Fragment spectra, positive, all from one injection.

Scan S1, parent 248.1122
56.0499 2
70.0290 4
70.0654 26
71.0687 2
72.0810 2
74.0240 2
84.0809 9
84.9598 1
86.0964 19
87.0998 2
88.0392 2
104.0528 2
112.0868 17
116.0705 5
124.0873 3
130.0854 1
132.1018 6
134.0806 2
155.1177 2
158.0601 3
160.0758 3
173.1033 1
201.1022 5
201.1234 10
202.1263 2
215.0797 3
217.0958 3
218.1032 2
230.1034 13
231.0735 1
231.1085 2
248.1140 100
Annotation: Mass differences fit C5H8O4 to 116.0705. Small ions: 134.0806 C5H12NO3+, 116.0705 C5H10NO2+, 88.0392 C3H6NO2+, 86.0964 C5H12N+, 84.0809 C5H10N+, 74.0240 C2H4NO2+, 72.0810 C4H10N+, 70.0654 C4H8N+, 70.0290 C3H4NO+, 56.0499 C3H6N+. Often a marker: 86.0964 (leucine or isoleucine immonium), 84.0809 (lysine or pipecolate immonium), 70.0654 (proline immonium); isomers are possible. Elutes at 57 s.

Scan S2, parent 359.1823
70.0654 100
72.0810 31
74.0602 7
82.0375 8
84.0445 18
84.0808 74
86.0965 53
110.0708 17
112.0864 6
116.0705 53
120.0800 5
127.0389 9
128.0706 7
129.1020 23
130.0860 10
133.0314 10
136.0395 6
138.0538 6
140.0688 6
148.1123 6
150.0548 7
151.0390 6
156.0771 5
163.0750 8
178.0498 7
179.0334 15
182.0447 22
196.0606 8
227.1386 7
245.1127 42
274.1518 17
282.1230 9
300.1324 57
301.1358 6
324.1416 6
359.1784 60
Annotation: Ranked ion formulas (unconfirmed): C17H23N6O3+ (score 0.19, explains 94%). Small ions: 148.1123 C10H14N+, 120.0800 C8H10N+, 116.0705 C5H10NO2+, 112.0864 C5H10N3+, 86.0965 C5H12N+, 84.0808 C5H10N+, 84.0445 C4H6NO+, 74.0602 C3H8NO+, 72.0810 C4H10N+, 70.0654 C4H8N+. Often a marker: 86.0965 (leucine or isoleucine immonium), 84.0808 (lysine or pipecolate immonium), 84.0445 (glutamate or glutamine fragment); isomers are possible. Elutes at 63 s.

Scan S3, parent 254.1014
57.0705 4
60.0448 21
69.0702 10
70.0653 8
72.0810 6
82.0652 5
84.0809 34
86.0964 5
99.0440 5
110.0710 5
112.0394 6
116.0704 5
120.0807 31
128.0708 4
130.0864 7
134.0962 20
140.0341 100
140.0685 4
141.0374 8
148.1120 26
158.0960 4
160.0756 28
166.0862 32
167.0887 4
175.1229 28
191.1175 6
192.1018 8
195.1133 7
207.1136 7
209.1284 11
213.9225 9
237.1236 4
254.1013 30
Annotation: Ion C12H16NO5+, likely [M+H]+ of C12H15NO5; structure open. (p = 0.85). Elutes at 55 s.
Annotated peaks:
- m/z 254.1013 C12H16NO5+ (precursor)
- m/z 192.1018 C11H14NO2+ (CH2O3 lost)
- m/z 166.0862 C9H12NO2+ (C3H4O3 lost)
- m/z 160.0756 C10H10NO+ (C2H6O4 lost)
- m/z 148.1120 C10H14N+
- m/z 140.0341 C6H6NO3+
- m/z 134.0962 C9H12N+
- m/z 130.0864 C6H12NO2+
- m/z 120.0807 C8H10N+
- m/z 116.0704 C5H10NO2+
- m/z 112.0394 C5H6NO2+
- m/z 99.0440 C5H7O2+
- m/z 86.0964 C5H12N+
- m/z 84.0809 C5H10N+
- m/z 82.0652 C5H8N+
- m/z 72.0810 C4H10N+
- m/z 70.0653 C4H8N+
- m/z 69.0702 C5H9+
- m/z 60.0448 C2H6NO+
- m/z 57.0705 C4H9+

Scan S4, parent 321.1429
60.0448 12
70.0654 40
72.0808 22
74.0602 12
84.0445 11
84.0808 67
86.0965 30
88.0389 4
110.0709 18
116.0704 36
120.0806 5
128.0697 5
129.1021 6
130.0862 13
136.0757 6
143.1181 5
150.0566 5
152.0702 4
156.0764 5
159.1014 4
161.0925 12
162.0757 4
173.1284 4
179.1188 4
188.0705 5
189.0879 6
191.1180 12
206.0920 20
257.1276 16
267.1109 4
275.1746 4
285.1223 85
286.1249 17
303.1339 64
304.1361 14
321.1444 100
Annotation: [M+H]+ of C16H20N2O5; a weak lead is Cc1ncc(CO)c(Cc2nc(C)c(O)c(CO)c2CO)c1O or something close to it. (p = 0.50). Elutes at 62 s.
Ranked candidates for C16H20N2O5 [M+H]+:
- Cc1ncc(CO)c(Cc2nc(C)c(O)c(CO)c2CO)c1O, p=0.33
- CC1=C(O)C(=CO)C(CO)=CN1Cc1cnc(C)c(O)c1CO, p=0.13
- Cc1ncc(CO)c(CO)c1Oc1c(C)ncc(CO)c1CO, p=0.08
- Cc1ncc(Cc2nc(C)c(O)c(CO)c2CO)c(CO)c1O, p=0.04
- Cc1ncc(COCc2c(CO)cnc(C)c2O)c(CO)c1O, p=0.03
- other, p=0.39
Annotated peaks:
- m/z 321.1444 C16H21N2O5+ (precursor)
- m/z 303.1339 C16H19N2O4+ (H2O lost)
- m/z 285.1223 C16H17N2O3+ (2 H2O lost)
- m/z 267.1109 C16H15N2O2+ (3 H2O lost)
- m/z 257.1276 C15H17N2O2+ (CH2O2 + H2O lost)
- m/z 191.1180 C11H15N2O+
- m/z 189.0879 C7H13N2O4+
- m/z 188.0705 C11H10NO2+
- m/z 179.1188 C10H15N2O+
- m/z 173.1284 C8H17N2O2+
- m/z 162.0757 C6H12NO4+
- m/z 161.0925 C6H13N2O3+
- m/z 159.1014 C8H15O3+
- m/z 152.0702 C8H10NO2+
- m/z 143.1181 C7H15N2O+
- m/z 136.0757 C8H10NO+
- m/z 130.0862 C6H12NO2+
- m/z 129.1021 C6H13N2O+
- m/z 128.0697 C6H10NO2+
- m/z 120.0806 C8H10N+
- m/z 116.0704 C5H10NO2+
- m/z 88.0389 C3H6NO2+
- m/z 86.0965 C5H12N+
- m/z 84.0808 C5H10N+
- m/z 84.0445 C4H6NO+
- m/z 74.0602 C3H8NO+
- m/z 72.0808 C4H10N+
- m/z 70.0654 C4H8N+
- m/z 60.0448 C2H6NO+

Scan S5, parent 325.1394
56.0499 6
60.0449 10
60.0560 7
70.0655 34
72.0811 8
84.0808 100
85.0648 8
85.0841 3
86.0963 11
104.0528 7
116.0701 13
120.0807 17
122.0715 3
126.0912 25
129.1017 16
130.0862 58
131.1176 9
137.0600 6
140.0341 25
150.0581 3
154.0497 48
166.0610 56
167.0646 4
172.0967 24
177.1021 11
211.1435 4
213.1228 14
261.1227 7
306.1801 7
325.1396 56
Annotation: Small ions: 140.0341 C6H6NO3+, 120.0807 C8H10N+, 116.0701 C5H10NO2+, 86.0963 C5H12N+, 84.0808 C5H10N+, 72.0811 C4H10N+, 70.0655 C4H8N+, 60.0449 C2H6NO+, 56.0499 C3H6N+. Often a marker: 120.0807 (phenylalanine immonium), 84.0808 (lysine or pipecolate immonium), 70.0655 (proline immonium); isomers are possible. Elutes at 64 s.

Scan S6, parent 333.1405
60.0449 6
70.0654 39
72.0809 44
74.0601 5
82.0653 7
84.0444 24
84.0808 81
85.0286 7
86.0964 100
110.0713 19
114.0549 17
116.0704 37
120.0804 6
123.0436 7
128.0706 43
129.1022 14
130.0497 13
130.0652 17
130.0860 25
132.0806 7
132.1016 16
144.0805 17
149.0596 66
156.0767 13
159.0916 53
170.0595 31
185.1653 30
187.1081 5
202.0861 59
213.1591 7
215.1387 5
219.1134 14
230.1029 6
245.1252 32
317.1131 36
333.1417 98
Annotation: Ion formula probably C15H22N2NaO5+. This ion alone may not settle the call. (p = 0.70). Elutes at 61 s.
Annotated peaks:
- m/z 333.1417 C15H22N2NaO5+ (precursor)
- m/z 245.1252 C12H18N2NaO2+ (C3H4O3 lost)
- m/z 230.1029 C10H16NO5+
- m/z 219.1134 C12H15N2O2+
- m/z 215.1387 C10H19N2O3+
- m/z 213.1591 C11H21N2O2+
- m/z 202.0861 C12H12NO2+
- m/z 170.0595 C11H8NO+
- m/z 159.0916 C10H11N2+
- m/z 149.0596 C9H9O2+
- m/z 144.0805 C10H10N+
- m/z 132.1016 C6H14NO2+
- m/z 132.0806 C9H10N+
- m/z 130.0860 C6H12NO2+
- m/z 130.0652 C9H8N+
- m/z 130.0497 C5H8NO3+
- m/z 129.1022 C6H13N2O+
- m/z 128.0706 C6H10NO2+
- m/z 123.0436 C7H7O2+
- m/z 120.0804 C8H10N+
- m/z 116.0704 C5H10NO2+
- m/z 114.0549 C5H8NO2+
- m/z 86.0964 C5H12N+
- m/z 85.0286 C4H5O2+
- m/z 84.0808 C5H10N+
- m/z 84.0444 C4H6NO+
- m/z 82.0653 C5H8N+
- m/z 74.0601 C3H8NO+
- m/z 72.0809 C4H10N+
- m/z 70.0654 C4H8N+
- m/z 60.0449 C2H6NO+

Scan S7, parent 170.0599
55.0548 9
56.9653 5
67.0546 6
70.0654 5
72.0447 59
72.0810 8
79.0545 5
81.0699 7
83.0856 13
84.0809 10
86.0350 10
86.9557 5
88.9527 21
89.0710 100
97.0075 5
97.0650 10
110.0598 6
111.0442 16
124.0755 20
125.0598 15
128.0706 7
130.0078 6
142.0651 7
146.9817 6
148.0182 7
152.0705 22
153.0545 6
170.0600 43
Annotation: Ion formula probably C11H8NO+. May be an in-source fragment. Much of the strong signal is not assigned to this ion. Elutes at 59 s.

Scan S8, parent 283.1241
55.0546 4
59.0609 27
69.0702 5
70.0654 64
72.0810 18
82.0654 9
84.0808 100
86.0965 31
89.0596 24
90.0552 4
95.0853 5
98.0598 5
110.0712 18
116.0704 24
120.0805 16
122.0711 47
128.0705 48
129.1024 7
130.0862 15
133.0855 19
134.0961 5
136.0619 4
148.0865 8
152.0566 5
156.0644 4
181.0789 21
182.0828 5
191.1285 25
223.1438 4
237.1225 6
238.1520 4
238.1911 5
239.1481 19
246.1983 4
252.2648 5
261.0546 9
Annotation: Ranked ion formulas (unconfirmed): C8H19N4O7+ (score 0.38, explains 83%). Small ions: 120.0805 C8H10N+, 116.0704 C5H10NO2+, 86.0965 C5H12N+, 84.0808 C5H10N+, 82.0654 C5H8N+, 72.0810 C4H10N+, 70.0654 C4H8N+, 59.0609 C2H7N2+. Often a marker: 120.0805 (phenylalanine immonium), 86.0965 (leucine or isoleucine immonium), 84.0808 (lysine or pipecolate immonium); isomers are possible. Elutes at 62 s.

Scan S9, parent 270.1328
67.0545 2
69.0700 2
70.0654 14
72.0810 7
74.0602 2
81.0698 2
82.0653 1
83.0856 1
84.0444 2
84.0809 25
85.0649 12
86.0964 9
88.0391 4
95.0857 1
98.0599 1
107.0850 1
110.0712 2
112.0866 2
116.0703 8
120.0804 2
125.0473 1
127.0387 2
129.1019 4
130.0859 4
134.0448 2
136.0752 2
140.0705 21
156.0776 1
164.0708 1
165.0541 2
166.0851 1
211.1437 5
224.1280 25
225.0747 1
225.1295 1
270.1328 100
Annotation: Ion C13H20NO5+, likely [M+H]+ of C13H19NO5; structure open. This scan alone may not settle the call. (p = 0.73). Elutes at 61 s.
Annotated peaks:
- m/z 270.1328 C13H20NO5+ (precursor)
- m/z 225.0747 C11H13O5+ (C2H7N lost)
- m/z 224.1280 C12H18NO3+ (CH2O2 lost)
- m/z 166.0851 C9H12NO2+
- m/z 165.0541 C9H9O3+
- m/z 164.0708 C9H10NO2+
- m/z 140.0705 C7H10NO2+
- m/z 136.0752 C8H10NO+
- m/z 134.0448 C4H8NO4+
- m/z 130.0859 C6H12NO2+
- m/z 127.0387 C6H7O3+
- m/z 120.0804 C8H10N+
- m/z 116.0703 C5H10NO2+
- m/z 107.0850 C8H11+
- m/z 98.0599 C5H8NO+
- m/z 95.0857 C7H11+
- m/z 88.0391 C3H6NO2+
- m/z 86.0964 C5H12N+
- m/z 85.0649 C5H9O+
- m/z 84.0809 C5H10N+
- m/z 84.0444 C4H6NO+
- m/z 83.0856 C6H11+
- m/z 82.0653 C5H8N+
- m/z 81.0698 C6H9+
- m/z 74.0602 C3H8NO+
- m/z 72.0810 C4H10N+
- m/z 70.0654 C4H8N+
- m/z 69.0700 C5H9+
- m/z 67.0545 C5H7+

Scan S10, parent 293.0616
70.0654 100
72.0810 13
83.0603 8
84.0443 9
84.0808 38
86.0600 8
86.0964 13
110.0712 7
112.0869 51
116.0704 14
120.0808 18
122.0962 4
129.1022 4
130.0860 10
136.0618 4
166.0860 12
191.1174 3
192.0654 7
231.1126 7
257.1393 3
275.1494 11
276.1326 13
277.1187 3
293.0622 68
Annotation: Small ions: 86.0964 C5H12N+, 86.0600 C4H8NO+, 84.0808 C5H10N+, 84.0443 C4H6NO+, 83.0603 C4H7N2+, 72.0810 C4H10N+, 70.0654 C4H8N+. Often a marker: 84.0808 (lysine or pipecolate immonium), 70.0654 (proline immonium); isomers are possible. Elutes at 55 s.

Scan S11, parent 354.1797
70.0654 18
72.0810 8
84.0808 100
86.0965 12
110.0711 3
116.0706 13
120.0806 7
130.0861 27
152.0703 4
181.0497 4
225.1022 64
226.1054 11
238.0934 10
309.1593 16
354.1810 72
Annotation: Mass differences fit CH3NO to 309.1593. Small ions: 120.0806 C8H10N+, 116.0706 C5H10NO2+, 86.0965 C5H12N+, 84.0808 C5H10N+, 72.0810 C4H10N+, 70.0654 C4H8N+. Often a marker: 84.0808 (lysine or pipecolate immonium), 70.0654 (proline immonium); isomers are possible. Elutes at 61 s.

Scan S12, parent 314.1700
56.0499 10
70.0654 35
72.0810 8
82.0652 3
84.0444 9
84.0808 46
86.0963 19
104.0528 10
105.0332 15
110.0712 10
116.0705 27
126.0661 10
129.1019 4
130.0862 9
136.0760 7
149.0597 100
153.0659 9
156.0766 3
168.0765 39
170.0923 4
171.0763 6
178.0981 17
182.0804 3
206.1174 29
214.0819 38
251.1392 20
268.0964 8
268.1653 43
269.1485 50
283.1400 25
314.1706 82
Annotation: Ion formula probably C14H24N3O5+. This ion alone may not settle the call. (p = 0.77). Elutes at 56 s.
Annotated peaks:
- m/z 314.1706 C14H24N3O5+ (precursor)
- m/z 269.1485 C13H21N2O4+ (CH3NO lost)
- m/z 268.1653 C13H22N3O3+ (CH2O2 lost)
- m/z 251.1392 C13H19N2O3+ (CH5NO2 lost)
- m/z 214.0819 C8H12N3O4+
- m/z 206.1174 C12H16NO2+
- m/z 178.0981 C9H12N3O+
- m/z 171.0763 C7H11N2O3+
- m/z 168.0765 C7H10N3O2+
- m/z 153.0659 C7H9N2O2+
- m/z 149.0597 C9H9O2+
- m/z 136.0760 C8H10NO+
- m/z 130.0862 C6H12NO2+
- m/z 126.0661 C5H8N3O+
- m/z 116.0705 C5H10NO2+
- m/z 110.0712 C5H8N3+
- m/z 105.0332 C7H5O+
- m/z 86.0963 C5H12N+
- m/z 84.0808 C5H10N+
- m/z 84.0444 C4H6NO+
- m/z 72.0810 C4H10N+
- m/z 70.0654 C4H8N+
- m/z 56.0499 C3H6N+

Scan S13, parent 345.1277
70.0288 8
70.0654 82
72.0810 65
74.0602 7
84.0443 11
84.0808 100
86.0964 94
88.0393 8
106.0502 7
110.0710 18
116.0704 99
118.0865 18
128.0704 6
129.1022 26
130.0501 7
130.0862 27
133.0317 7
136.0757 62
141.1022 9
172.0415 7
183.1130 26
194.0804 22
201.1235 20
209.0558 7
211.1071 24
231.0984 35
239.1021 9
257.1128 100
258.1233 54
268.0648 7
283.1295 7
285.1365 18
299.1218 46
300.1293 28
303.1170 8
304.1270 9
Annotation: Ranked ion formulas (unconfirmed): C14H21N2O8+ (score 0.78, explains 88%). If right, neutral C14H20N2O8, [M+H]+. Assuming C14H21N2O8+: peaks explained: 303.1170 C12H19N2O7+, 299.1218 C13H19N2O6+, 283.1295 C13H19N2O5+, 257.1128 C11H17N2O5+, 239.1021 C11H15N2O4+, 231.0984 C9H15N2O5+, 211.1071 C10H15N2O3+, 209.0558 C9H9N2O4+, 201.1235 C9H17N2O3+, 194.0804 C10H12NO3+, 183.1130 C9H15N2O2+, 141.1022 C7H13N2O+, 136.0757 C8H10NO+, 130.0862 C6H12NO2+, 130.0501 C5H8NO3+, 129.1022 C6H13N2O+, 128.0704 C6H10NO2+, 118.0865 C5H12NO2+, 116.0704 C5H10NO2+, 106.0502 C3H8NO3+, 88.0393 C3H6NO2+, 86.0964 C5H12N+, 84.0808 C5H10N+, 84.0443 C4H6NO+, 74.0602 C3H8NO+, 72.0810 C4H10N+, 70.0654 C4H8N+, 70.0288 C3H4NO+. Mass differences fit CH2O2 to 299.1218. Elutes at 58 s.

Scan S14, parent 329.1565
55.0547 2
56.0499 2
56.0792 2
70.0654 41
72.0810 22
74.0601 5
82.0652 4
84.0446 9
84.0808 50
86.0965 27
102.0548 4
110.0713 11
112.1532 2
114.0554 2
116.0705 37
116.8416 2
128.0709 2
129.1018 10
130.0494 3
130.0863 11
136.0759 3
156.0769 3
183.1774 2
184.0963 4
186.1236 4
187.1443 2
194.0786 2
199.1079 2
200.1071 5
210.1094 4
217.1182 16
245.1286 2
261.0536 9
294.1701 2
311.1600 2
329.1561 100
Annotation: Small ions: 130.0494 C5H8NO3+, 116.0705 C5H10NO2+, 102.0548 C4H8NO2+, 86.0965 C5H12N+, 84.0808 C5H10N+, 84.0446 C4H6NO+, 82.0652 C5H8N+, 74.0601 C3H8NO+, 72.0810 C4H10N+, 70.0654 C4H8N+. Often a marker: 86.0965 (leucine or isoleucine immonium), 84.0808 (lysine or pipecolate immonium), 84.0446 (glutamate or glutamine fragment); isomers are possible. Elutes at 59 s.

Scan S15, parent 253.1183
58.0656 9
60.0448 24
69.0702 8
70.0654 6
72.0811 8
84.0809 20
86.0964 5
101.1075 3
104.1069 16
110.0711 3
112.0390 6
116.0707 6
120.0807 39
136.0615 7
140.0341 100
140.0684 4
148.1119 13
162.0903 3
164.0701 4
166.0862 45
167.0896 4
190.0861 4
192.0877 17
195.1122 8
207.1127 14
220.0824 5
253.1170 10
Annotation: [M+H]+ of C12H16N2O4; a weak lead is Ser-phe, NC(CO)C(=O)NC(Cc1ccccc1)C(=O)O or something close to it. Likely class: Carboxylic acids and derivatives. (p = 0.61). Elutes at 54 s.
Ranked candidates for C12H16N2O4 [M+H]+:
- Ser-phe, NC(CO)C(=O)NC(Cc1ccccc1)C(=O)O, p=0.61
- other, p=0.39
Annotated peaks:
- m/z 253.1170 C12H17N2O4+ (precursor)
- m/z 207.1127 C11H15N2O2+ (CH2O2 lost)
- m/z 195.1122 C10H15N2O2+ (C2H2O2 lost)
- m/z 166.0862 C9H12NO2+ (C3H5NO2 lost)
- m/z 148.1119 C10H14N+
- m/z 140.0341 C6H6NO3+
- m/z 120.0807 C8H10N+
- m/z 116.0707 C5H10NO2+
- m/z 112.0390 C5H6NO2+
- m/z 86.0964 C5H12N+
- m/z 84.0809 C5H10N+
- m/z 72.0811 C4H10N+
- m/z 70.0654 C4H8N+
- m/z 69.0702 C5H9+
- m/z 60.0448 C2H6NO+
- m/z 58.0656 C3H8N+

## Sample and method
Organism or sample type: Mus musculus
Instrument: Q Exactive
Material: feces
Method: C18 UHPLC, Q Exactive, positive mode
Strain: C57BL/6N
Data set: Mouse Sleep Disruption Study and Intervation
Keywords: Sleep Disruption
Accession: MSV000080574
